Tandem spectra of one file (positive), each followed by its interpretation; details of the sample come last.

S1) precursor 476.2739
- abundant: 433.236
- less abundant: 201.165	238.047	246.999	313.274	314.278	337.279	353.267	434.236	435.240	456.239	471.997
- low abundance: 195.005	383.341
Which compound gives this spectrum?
Ion formula C21H44NNaO7P+; adduct and structure open. Retention 6.5 min.

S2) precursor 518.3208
- abundant: 459.250 [C21H41NaO7P+ (C3H9N lost)]
- less abundant: 313.272 [C19H37O3+]	460.247
- low abundance: 175.070	184.073	303.125	363.267	399.984	415.211	458.291	461.249	468.221	478.319	498.324
Annotation?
Likely the lipid LPC 16:0 (C24H50NO7P, [M+Na]+). (p = 0.75). Retention 6.5 min.

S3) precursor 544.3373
- abundant: 485.263 [C23H43NaO7P+ (C3H9N lost)]
- less abundant: 339.294	486.263	487.287
- low abundance: 187.097 [C9H15O4+]	281.157	332.874	351.214	370.662	428.307	444.288 [C23H43NO5P+]	505.336	506.354	522.349
What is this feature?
A weak lead: LPC 18:1, C26H52NO7P, [M+Na]+. (p = 0.59). Retention 6.7 min.

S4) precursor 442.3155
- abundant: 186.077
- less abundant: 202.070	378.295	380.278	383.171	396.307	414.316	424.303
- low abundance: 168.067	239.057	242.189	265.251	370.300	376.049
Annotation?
Tentative composition C24H44NO6+. Retention 7.0 min.

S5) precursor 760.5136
- abundant: 184.074 [C5H15NO4P+]	575.498
- less abundant: 239.248	319.223	350.260	467.310	576.513 [C33H71NO4P+]
- low abundance: 353.178	462.229	497.120	562.477	622.492	699.416	758.569
What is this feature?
Ion C40H75NO10P+, likely [M+H]+ of C40H74NO10P; structure open. Class: Glycerophospholipids. A better scan would help confirm this. (p = 0.77). Retention 7.0 min.

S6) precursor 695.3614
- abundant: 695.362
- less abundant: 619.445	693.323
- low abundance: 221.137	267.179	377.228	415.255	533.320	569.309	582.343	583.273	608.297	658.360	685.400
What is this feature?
Ion formula C34H56NaO13+; adduct and structure open. This ion alone may not settle the call. Retention 7.2 min.

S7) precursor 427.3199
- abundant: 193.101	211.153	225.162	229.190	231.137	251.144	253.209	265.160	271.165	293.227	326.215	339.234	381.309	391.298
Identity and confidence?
Tentative composition C28H43O3+. Retention 7.3 min.

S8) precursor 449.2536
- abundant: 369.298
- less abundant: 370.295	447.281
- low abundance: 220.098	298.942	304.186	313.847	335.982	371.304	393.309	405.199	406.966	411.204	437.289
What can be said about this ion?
Tentative composition C22H41O7S+. A better scan would help confirm this. Retention 7.3 min.

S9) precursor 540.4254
- abundant: 340.319 [C21H42NO2+]	457.346
- less abundant: 283.263 [C18H35O2+]	341.324	458.348
- low abundance: 284.266	286.278	316.163	347.190	366.327	416.901	423.479	459.351	535.353
Annotation?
Tentative composition C31H58NO6+. A better scan would help confirm this. (p = 0.83). Retention 7.5 min.

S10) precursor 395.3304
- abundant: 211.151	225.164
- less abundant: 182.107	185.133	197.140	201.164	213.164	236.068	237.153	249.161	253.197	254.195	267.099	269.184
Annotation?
Tentative composition C28H43O+. Much of the strong signal is not assigned to this ion. Retention 7.6 min.

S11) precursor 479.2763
- abundant: 371.219 [C21H32NaO4+]	479.277 [precursor]
- less abundant: 325.214 [C20H30NaO2+]	326.214	353.212 [C23H29O3+]	372.223	373.221
- low abundance: 229.081	277.106	309.226	339.290	354.212	355.216	367.143
What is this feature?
Tentative composition C28H40NaO5+. This ion alone may not settle the call. (p = 0.76). Retention 7.7 min.

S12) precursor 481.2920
- abundant: 355.225 [C21H32NaO3+]	481.291 [precursor]
- less abundant: 356.225
- low abundance: 225.114	301.205	325.211	329.231	342.186	357.231	358.017	371.220	383.318	384.316	479.262
What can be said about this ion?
Ion C28H42NaO5+, likely [M+Na]+ of C28H42O5; structure open. Class: Prenol lipids. (p = 0.80). Retention 7.7 min.
Chance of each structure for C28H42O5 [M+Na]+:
  Chaxine B, CC(C)C(C)C=CC(C)C1CCC2C(=CC(=O)OC3(C)CCC(O)CC3=O)C(=O)CCC21C 0.41
  CC(C)C(C)C=CC(C)C1CCC2C(=CC(=O)OC3CCC(C)(O)C(=O)C3)C(=O)CCC21C 0.04
  none of these 0.55

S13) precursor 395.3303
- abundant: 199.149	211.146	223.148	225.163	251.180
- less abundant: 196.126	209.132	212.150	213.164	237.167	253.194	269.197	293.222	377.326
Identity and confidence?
Tentative composition C28H43O+. A better scan would help confirm this. Retention 7.9 min.

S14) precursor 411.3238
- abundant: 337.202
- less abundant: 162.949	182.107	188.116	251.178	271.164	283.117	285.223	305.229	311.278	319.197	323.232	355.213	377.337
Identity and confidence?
Tentative composition C28H43O2+. A better scan would help confirm this. Much of the strong signal is not assigned to this ion. Retention 7.9 min.

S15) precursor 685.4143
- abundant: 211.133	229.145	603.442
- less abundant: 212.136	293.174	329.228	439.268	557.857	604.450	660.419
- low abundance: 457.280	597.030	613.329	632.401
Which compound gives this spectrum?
Tentative composition C36H61O12+. A better scan would help confirm this. Retention 8.0 min.

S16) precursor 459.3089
- abundant: 315.230 [C21H31O2+]
- less abundant: 191.105	199.148 [C15H19+]	219.210 [C16H27+]	245.153 [C16H21O2+]	316.236
- low abundance: 171.117 [C13H15+]	185.098	185.132 [C14H17+]	199.107	203.147	227.148	231.135	246.154
Annotation?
Ion formula C28H43O5+; adduct and structure open. A better scan would help confirm this. (p = 0.93). Retention 8.0 min.
Chance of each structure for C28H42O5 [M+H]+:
  Chaxine B, CC(C)C(C)C=CC(C)C1CCC2C(=CC(=O)OC3(C)CCC(O)CC3=O)C(=O)CCC21C 0.12
  CC(C)C(C)C=CC(C)C1CCC2C(=CC(=O)OC3CCC(C)(O)C(=O)C3)C(=O)CCC21C 0.03
  none of these 0.85

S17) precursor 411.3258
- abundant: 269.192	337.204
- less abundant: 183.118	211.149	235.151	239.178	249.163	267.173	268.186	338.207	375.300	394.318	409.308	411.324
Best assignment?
Tentative composition C28H43O2+. Much of the strong signal is not assigned to this ion. Retention 8.0 min.

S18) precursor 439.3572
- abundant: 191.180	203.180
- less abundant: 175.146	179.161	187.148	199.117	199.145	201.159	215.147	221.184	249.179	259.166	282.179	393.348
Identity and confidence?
Ion C30H47O2+, likely [M+H]+ of C30H46O2; structure open. Retention 8.1 min.

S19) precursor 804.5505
- abundant: 621.485	745.479 [C41H71NaO8P+ (C3H9N lost)]
- less abundant: 481.291	502.326 [C24H50NNaO6P+]	599.501	600.512	622.490	623.480	746.482	747.487	804.549 [precursor]
- low abundance: 599.557	601.512	717.435
What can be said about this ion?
A weak lead: PC 36:4, C44H80NO8P, [M+Na]+. (p = 0.53). Retention 8.1 min.

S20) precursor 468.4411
- abundant: 311.294 [C20H39O2+]	368.352 [C23H46NO2+]
- less abundant: 312.296	328.323	369.354	468.435
- low abundance: 250.180	313.300	368.983	369.129	370.363	371.456	406.346	451.316
What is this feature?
Ion formula C29H58NO3+; adduct and structure open. A better scan would help confirm this. (p = 0.96). Retention 8.1 min.

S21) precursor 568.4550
- abundant: 368.351 [C23H46NO2+]
- less abundant: 311.291	312.295	369.357
- low abundance: 187.114	245.219	313.296	329.196	387.254	394.369 [C25H48NO2+]	395.386 [C26H51O2+]	447.286	509.302	551.338
What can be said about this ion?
Tentative composition C33H62NO6+. A better scan would help confirm this. (p = 0.76). Retention 8.2 min.

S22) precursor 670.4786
- abundant: 652.467 [C39H62N3O5+ (H2O lost)]
- less abundant: 634.459 [C39H60N3O4+ (2 H2O lost)]	635.458	653.472	654.475
- low abundance: 189.163 [C14H21+]	199.096 [C10H15O4+]	238.083	267.117 [C21H15+]	337.171 [C24H21N2+]	349.298	379.248 [C22H35O5+]	425.258	659.165
Best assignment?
Ion C39H64N3O6+, likely [M+H]+ of C39H63N3O6; structure open. (p = 0.70). Retention 8.2 min.
Chance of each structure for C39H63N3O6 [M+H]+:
  CCCCCC1C=CC(CCCCCC(C(=O)O)C(O)CCC2(O)CC(CC3=CCNC(N)=C3)CC2Cc2ccc(CCO)[nH]2)C(O)C1 0.15
  CCCCCC1C=CC(CCCCCC(C(=O)O)C(O)CCC2(O)CC(CC3=CCNC(N)=C3)CC2C(O)c2cc(CC)c[nH]2)C(O)C1 0.03
  none of these 0.82

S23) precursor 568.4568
- abundant: 368.351 [C23H46NO2+]
- less abundant: 311.284	328.320 [C20H42NO2+]	369.356	568.464
- low abundance: 187.039 [C11H7O3+]	309.221 [C22H29O+]	312.299	313.302	367.035	394.363	400.235	507.311	515.255
Which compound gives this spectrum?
Tentative composition C33H62NO6+. (p = 0.78). Retention 8.3 min.

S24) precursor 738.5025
- abundant: 575.504 [C37H67O4+]	597.484 [C37H66NaO4+]	599.502 [C37H68NaO4+]	600.508
- less abundant: 263.240	577.513	598.493	601.517 [C37H70NaO4+]	695.467	696.455 [C36H68NNaO8P+ (C3H6 lost)]	738.503 [precursor]
- low abundance: 306.276 [C18H37NNaO+]	576.515	608.885
Which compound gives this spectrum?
Likely the lipid PE 34:2 (C39H74NO8P, [M+Na]+). (p = 0.75). Retention 8.3 min.

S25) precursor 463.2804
- abundant: 355.224 [C21H32NaO3+]	463.280 [precursor]
- less abundant: 356.224
- low abundance: 222.138	245.145	269.214	317.244	356.279	373.241	375.991	429.270	446.369	449.181
What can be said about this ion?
Ion C28H40NaO4+, likely [M+Na]+ of C28H40O4; structure open. A better scan would help confirm this. (p = 0.70). Retention 8.3 min.
Chance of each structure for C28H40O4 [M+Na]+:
  Jiangxienone, CC(C)C(C)C=CC(C)C1CCC2C(=CC(=O)OC3(C)CCC=CC3=O)C(=O)CCC21C 0.30
  none of these 0.70

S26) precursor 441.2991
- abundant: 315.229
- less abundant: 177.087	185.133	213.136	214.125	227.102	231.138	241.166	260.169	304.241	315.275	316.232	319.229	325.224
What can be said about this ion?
Tentative composition C28H41O4+. Much of the strong signal is not assigned to this ion. Retention 8.3 min.

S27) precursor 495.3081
- abundant: 495.305 [precursor]
- less abundant: 355.224 [C21H32NaO3+]
- low abundance: 173.139	199.034	217.101 [C17H13+]	254.089	258.012	313.269	325.215	344.208	356.223	415.171	491.448	493.233
Annotation?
Ion C29H44NaO5+, likely [M+Na]+ of C29H44O5; structure open. A better scan would help confirm this. (p = 0.73). Retention 8.5 min.

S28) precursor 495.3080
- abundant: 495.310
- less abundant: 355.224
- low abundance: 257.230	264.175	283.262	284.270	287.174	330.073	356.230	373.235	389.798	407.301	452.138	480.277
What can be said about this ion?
Tentative composition C29H44NaO5+. A better scan would help confirm this. Retention 8.5 min.

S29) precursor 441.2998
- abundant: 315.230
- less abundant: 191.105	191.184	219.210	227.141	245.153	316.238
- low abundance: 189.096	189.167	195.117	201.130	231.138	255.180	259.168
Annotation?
Ion formula C28H41O4+; adduct and structure open. A better scan would help confirm this. Retention 8.5 min.

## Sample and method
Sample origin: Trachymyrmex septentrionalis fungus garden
Instrument: maXis
Extract: dichloromethane/methanol
Material: fungus garden
Method: C18 reversed phase, ESI, maXis Q-TOF
Title: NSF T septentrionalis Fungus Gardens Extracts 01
